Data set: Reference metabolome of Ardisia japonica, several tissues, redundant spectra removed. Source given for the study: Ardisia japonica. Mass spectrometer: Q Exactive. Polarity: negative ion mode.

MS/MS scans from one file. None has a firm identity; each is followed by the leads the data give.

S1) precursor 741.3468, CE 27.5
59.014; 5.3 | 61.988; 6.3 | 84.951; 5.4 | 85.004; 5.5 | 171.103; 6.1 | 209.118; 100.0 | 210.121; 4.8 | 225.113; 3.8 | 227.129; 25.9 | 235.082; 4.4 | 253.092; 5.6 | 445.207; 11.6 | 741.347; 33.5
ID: Small ions: 171.103 C9H15O3-, 59.014 C2H3O2-. No formula scored well. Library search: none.

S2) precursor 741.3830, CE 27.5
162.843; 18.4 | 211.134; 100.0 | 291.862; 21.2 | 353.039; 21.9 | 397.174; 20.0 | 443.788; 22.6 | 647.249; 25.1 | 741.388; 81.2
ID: Formula candidates: C34H62O15P- (score 0.54, explains 51%). The first would be C34H63O15P as [M-H]-. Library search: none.

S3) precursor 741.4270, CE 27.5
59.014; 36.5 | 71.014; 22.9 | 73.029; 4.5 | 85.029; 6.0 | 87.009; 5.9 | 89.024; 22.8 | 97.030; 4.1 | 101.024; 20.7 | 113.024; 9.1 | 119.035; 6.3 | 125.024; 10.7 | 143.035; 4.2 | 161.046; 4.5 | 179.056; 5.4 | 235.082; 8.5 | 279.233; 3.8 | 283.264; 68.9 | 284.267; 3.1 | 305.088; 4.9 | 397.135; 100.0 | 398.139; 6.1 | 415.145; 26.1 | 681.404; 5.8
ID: Small ions: 125.024 C6H5O3-, 119.035 C4H7O4-, 113.024 C5H5O3-, 101.024 C4H5O3-, 89.024 C3H5O3-, 87.009 C3H3O3-, 85.029 C4H5O2-, 71.014 C3H3O2-, 59.014 C2H3O2-. No formula scored well. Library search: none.

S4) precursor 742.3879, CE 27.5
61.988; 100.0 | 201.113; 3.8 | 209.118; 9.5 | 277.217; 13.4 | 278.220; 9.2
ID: No formula scored well. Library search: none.

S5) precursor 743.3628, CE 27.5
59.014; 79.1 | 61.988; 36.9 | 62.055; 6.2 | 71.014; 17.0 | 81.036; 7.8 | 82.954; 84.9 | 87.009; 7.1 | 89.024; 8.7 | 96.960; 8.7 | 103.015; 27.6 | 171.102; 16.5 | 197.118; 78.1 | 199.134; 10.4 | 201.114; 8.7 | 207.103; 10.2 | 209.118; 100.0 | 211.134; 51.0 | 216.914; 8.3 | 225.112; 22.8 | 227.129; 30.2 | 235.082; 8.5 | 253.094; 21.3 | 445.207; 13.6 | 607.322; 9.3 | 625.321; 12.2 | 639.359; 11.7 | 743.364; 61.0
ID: Small ions: 171.102 C9H15O3-, 89.024 C3H5O3-, 87.009 C3H3O3-, 71.014 C3H3O2-, 59.014 C2H3O2-. No formula scored well. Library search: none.

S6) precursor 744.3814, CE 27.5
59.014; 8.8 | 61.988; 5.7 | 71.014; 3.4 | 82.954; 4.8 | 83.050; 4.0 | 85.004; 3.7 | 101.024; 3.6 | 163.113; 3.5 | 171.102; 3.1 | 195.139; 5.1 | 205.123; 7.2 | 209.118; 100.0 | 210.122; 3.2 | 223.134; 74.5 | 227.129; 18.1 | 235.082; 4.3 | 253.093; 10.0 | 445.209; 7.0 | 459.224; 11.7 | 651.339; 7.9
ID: Formula candidates: C36H58NO15- (score 0.83, explains 88%). If C36H58NO15-: main product ions: 651.339 C34H51O12-, 459.224 C22H35O10-, 445.209 C21H33O10-, 253.093 C9H17O8-, 235.082 C9H15O7-, 227.129 C12H19O4-, 223.134 C13H19O3-, 209.118 C12H17O3-, 205.123 C13H17O2-, 195.139 C12H19O2-, 83.050 C5H7O-, 59.014 C2H3O2-. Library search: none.

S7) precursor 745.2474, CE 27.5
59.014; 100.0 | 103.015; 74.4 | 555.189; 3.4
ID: Small ions: 59.014 C2H3O2-. No formula scored well. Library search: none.

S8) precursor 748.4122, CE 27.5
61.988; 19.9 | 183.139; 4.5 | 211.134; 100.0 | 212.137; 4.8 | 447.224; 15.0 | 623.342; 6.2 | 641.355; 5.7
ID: Formula candidates: C36H62NO15- (score 0.87, explains 85%). If C36H62NO15-: peaks explained: 641.355 C33H53O12-, 447.224 C21H35O10-, 211.134 C12H19O3-, 183.139 C11H19O2-. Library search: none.

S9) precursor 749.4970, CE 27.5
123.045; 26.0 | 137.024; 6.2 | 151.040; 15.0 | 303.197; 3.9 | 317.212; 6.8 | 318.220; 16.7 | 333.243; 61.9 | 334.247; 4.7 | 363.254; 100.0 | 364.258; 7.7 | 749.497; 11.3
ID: Small ions: 123.045 C7H7O2-. Formula candidates: C41H69N2O10- (score 0.11, explains 96%). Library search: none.

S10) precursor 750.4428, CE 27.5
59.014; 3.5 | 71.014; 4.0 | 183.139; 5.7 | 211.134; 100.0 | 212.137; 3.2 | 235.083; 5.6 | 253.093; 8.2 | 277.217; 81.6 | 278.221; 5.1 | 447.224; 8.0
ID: Formula candidates: C40H64NO12- (score 0.87, explains 74%). The first would be C40H65NO12 as [M-H]-. If C40H64NO12-: assigned ions: 447.224 C21H35O10-, 277.217 C18H29O2-, 253.093 C9H17O8-, 235.083 C9H15O7-, 211.134 C12H19O3-, 183.139 C11H19O2-, 71.014 C3H3O2-. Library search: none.

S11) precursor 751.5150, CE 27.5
108.022; 23.5 [C6H4O2-•] | 303.233; 34.0 [C20H31O2-] | 331.228; 100.0 [C21H31O3-] | 332.231; 6.4 | 362.246; 12.2 [C22H34O4-•] | 419.280; 6.5 [C25H39O5-]
ID: Tentative composition C46H71O8-.

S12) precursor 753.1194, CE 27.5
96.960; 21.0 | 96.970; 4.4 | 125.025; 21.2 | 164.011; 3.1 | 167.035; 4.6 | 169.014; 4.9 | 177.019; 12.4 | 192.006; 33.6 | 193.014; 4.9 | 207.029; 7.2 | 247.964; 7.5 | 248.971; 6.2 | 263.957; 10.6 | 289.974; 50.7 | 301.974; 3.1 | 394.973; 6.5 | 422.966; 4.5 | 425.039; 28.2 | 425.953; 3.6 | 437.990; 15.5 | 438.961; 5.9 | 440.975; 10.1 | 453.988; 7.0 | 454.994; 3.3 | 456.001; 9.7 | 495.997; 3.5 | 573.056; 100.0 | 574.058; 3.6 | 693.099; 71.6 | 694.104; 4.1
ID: Neutral losses: C2H4O2 to 693.099, C6H12O6 to 573.056. Small ions: 125.025 C6H5O3-. No formula scored well. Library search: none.

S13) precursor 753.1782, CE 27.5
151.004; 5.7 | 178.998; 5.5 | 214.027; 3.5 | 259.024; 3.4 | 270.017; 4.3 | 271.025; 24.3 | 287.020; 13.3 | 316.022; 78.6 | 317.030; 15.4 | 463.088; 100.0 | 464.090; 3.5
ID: Formula candidates: C35H33N2O17- (score 0.22, explains 100%). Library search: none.

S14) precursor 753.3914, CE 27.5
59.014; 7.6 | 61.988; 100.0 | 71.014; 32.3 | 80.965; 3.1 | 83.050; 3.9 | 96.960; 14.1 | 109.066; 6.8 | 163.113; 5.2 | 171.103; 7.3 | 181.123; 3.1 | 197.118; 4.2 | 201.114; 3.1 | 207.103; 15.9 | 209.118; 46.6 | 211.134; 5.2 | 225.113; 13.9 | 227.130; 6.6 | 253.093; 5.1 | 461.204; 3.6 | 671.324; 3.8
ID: Small ions: 171.103 C9H15O3-, 163.113 C11H15O-, 109.066 C7H9O-, 71.014 C3H3O2-, 59.014 C2H3O2-. No formula scored well. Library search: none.

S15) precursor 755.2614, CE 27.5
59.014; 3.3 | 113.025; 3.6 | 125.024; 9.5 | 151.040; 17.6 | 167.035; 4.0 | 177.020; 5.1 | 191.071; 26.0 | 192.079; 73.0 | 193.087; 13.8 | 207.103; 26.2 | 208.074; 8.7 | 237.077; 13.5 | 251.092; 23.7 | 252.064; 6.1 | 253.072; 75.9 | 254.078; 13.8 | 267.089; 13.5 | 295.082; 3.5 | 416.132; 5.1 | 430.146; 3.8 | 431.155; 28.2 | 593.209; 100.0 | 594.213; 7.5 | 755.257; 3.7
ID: Neutral losses: C6H10O5 to 593.209, C12H20O10 to 431.155. Small ions: 125.024 C6H5O3-. No formula scored well. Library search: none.
